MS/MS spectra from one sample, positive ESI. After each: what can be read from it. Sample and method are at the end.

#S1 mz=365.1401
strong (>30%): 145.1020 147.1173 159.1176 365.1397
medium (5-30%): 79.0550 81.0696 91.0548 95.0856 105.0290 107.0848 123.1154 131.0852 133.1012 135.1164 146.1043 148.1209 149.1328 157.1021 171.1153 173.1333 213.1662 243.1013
Best ion formula, uncertain: C22H21O5+. RT 522 s.

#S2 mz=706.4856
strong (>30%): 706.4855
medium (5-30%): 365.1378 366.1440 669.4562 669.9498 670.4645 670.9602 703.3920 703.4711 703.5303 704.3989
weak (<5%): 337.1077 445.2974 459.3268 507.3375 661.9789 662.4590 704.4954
Neutral losses: 2 H2O to 670.4645. Best ion formula, uncertain: C40H69NO7P+. A better scan would help confirm this. RT 531 s.

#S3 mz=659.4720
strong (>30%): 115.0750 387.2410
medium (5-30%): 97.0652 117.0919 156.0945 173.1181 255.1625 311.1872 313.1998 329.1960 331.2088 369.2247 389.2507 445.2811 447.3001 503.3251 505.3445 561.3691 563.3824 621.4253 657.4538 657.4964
Ranked ion formulas (unconfirmed): C36H67O10+ (86% of fragment height). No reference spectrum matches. RT 532 s.

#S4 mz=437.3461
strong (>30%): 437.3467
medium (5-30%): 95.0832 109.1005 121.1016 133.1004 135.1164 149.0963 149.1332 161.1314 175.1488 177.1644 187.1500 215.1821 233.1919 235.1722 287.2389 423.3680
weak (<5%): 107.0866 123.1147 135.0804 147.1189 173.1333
Best ion formula, uncertain: C30H45O2+. RT 532 s.

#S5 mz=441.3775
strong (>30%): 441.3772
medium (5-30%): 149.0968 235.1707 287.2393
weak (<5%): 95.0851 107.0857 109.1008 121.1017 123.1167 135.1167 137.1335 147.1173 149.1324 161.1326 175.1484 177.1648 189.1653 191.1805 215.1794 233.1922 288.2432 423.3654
Neutral losses: H2O to 423.3654. [M+H]+ of C30H48O2, probably 11-oxo-alpha-amyrin, CC1CCC2(C)CCC3(C)C(=CC(=O)C4C5(C)CCC(O)C(C)(C)C5CCC43C)C2C1C. RT 533 s.
Possible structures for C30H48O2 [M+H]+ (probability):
  72% 11-oxo-alpha-amyrin, CC1CCC2(C)CCC3(C)C(=CC(=O)C4C5(C)CCC(O)C(C)(C)C5CCC43C)C2C1C
  16% 11-oxo-beta-amyrin, CC1(C)CCC2(C)CCC3(C)C(=CC(=O)C4C5(C)CCC(O)C(C)(C)C5CCC43C)C2C1
  12% none of these

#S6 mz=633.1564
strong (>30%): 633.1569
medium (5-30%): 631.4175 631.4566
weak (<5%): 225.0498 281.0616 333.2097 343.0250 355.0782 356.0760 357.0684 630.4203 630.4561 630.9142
Likely siloxane background ion. A better scan would help confirm this. RT 542 s.

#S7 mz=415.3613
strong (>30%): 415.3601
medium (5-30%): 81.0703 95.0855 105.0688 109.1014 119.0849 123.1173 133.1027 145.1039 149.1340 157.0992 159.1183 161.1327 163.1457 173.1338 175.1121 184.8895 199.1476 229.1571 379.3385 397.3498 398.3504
Neutral losses: H2O to 397.3498, 2 H2O to 379.3385. The ion is C28H47O2+. A better scan would help confirm this. RT 547 s.
Possible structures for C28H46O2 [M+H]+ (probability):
  8% CC(C)C(C)C=CC(C)C1CCC2C3CC=C4CC(O)CCC4(C)C3CC(O)C12C
  4% 5alpha-ergosta-7,22-diene-3beta,5-diol, CC(C)C(C)C=CC(C)C1CCC2C3=CCC4(O)CC(O)CCC4(C)C3CCC21C
  4% CC(C)C(C)C=CC(C)C1CCC2C3CC(=O)C4CC(O)CCC4(C)C3CCC12C
  3% CC(C)CCCC(C)C1CCC2C3C(O)C=C4CC(=O)CC(C)C4(C)C3CCC12C
  81% none of these

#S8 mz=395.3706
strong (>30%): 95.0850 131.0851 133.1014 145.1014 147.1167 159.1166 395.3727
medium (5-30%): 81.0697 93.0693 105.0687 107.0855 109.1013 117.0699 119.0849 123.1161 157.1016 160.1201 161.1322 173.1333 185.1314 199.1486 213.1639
Ion C29H47+, likely [M+H-2H2O]+ of C29H50O2; structure open. RT 553 s.

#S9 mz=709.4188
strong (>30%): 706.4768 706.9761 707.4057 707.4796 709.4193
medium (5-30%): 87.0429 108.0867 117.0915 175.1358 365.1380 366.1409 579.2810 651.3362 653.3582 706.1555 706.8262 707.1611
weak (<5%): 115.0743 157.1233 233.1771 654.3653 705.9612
Neutral losses: C4H8 to 653.3582. By mass alone: 87.0429 C4H7O2+. Formula: undetermined. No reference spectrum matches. RT 557 s.

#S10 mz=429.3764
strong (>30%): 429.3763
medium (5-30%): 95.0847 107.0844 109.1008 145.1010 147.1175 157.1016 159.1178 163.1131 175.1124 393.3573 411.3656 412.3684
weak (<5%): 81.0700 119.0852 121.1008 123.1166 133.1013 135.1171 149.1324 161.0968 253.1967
Neutral losses: H2O to 411.3656, 2 H2O to 393.3573. [M+H]+ of C29H48O2; a weak lead is CCC(CCC(C)C1CCC2C3C(=O)C=C4CC(O)CCC4(C)C3CCC12C)C(C)C or something close to it. Class: Steroids and steroid derivatives. RT 563 s.
Possible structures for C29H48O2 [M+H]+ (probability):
  24% CCC(CCC(C)C1CCC2C3C(=O)C=C4CC(O)CCC4(C)C3CCC12C)C(C)C
  10% 6alpha-hydroxystigmast-4-en-3-one, CCC(CCC(C)C1CCC2C3CC(O)C4=CC(=O)CCC4(C)C3CCC12C)C(C)C
  5% CCC(CCC(C)C1CCC2C3C(C=O)=C4CC(O)CCC4(C)C3CCC12C)C(C)C
  61% none of these

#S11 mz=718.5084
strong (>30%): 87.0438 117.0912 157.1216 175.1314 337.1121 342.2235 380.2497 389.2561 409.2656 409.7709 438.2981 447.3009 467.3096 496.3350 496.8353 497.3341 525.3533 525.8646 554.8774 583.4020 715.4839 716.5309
By mass alone: 87.0438 C4H7O2+. Formula: undetermined. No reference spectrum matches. RT 570 s.

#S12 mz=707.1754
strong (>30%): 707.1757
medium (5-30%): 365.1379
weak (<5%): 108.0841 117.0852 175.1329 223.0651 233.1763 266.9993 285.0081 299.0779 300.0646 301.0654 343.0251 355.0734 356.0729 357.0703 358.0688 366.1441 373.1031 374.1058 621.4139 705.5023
Likely siloxane background ion. A better scan would help confirm this. RT 572 s.

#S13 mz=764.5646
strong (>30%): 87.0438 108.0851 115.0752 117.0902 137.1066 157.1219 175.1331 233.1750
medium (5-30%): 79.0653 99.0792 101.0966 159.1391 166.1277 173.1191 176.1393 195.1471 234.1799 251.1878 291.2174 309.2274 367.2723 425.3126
Best ion formula, uncertain: C44H79NO7P+. A better scan would help confirm this. RT 576 s.

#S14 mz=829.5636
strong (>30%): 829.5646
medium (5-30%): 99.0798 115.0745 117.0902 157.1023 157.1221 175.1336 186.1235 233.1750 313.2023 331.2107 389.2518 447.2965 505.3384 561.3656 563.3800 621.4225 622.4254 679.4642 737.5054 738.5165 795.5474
Formula: undetermined. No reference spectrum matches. RT 607 s.

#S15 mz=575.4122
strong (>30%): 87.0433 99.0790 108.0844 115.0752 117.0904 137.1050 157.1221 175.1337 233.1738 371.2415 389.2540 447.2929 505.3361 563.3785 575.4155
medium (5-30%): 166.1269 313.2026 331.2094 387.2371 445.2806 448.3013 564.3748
By mass alone: 87.0433 C4H7O2+. Ranked ion formulas (unconfirmed): C35H59O4S+ (78% of fragment height); C31H59O9+ (78% of fragment height). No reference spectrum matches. RT 614 s.

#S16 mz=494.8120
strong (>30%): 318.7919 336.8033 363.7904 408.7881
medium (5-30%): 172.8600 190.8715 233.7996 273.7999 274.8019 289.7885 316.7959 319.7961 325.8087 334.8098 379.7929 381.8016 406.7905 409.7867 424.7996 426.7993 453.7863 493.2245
Likely inorganic or metal-containing ion. RT 623 s.

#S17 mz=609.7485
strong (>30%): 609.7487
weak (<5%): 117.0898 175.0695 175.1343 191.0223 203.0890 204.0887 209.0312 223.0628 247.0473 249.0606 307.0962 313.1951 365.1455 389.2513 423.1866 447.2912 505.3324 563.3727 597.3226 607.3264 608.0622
Likely siloxane background ion. A better scan would help confirm this. RT 627 s.

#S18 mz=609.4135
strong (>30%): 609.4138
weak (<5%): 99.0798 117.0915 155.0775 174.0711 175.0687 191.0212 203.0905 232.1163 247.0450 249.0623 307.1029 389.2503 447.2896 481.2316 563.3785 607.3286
Likely siloxane background ion. A better scan would help confirm this. RT 628 s.

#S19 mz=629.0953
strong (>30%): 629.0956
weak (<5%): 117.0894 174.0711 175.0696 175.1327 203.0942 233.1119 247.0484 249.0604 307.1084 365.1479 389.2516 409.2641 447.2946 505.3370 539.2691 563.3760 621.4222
Likely siloxane background ion. A better scan would help confirm this. RT 643 s.

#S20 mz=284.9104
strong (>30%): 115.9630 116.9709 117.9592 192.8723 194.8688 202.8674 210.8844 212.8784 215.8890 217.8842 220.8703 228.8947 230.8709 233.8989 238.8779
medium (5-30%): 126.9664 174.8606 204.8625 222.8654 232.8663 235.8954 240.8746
Likely inorganic or metal-containing ion. RT 649 s.

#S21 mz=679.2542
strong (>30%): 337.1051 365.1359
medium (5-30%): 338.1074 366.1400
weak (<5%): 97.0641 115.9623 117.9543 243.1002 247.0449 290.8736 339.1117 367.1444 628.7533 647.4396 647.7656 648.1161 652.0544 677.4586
Ranked ion formulas (unconfirmed): C40H39O10+ (73% of fragment height); C38H40NaO10+ (73% of fragment height). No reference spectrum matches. RT 652 s.

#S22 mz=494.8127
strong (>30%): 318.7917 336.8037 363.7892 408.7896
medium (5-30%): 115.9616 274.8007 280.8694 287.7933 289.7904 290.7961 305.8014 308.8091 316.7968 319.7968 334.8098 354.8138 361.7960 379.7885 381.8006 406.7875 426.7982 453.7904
Likely inorganic or metal-containing ion. RT 653 s.

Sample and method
Organism or sample type: Homo sapiens
Mass spectrometer: maXis
Material: rectal swab
Treatment: after probiotic supplement
Clinical group: pregnant
Method: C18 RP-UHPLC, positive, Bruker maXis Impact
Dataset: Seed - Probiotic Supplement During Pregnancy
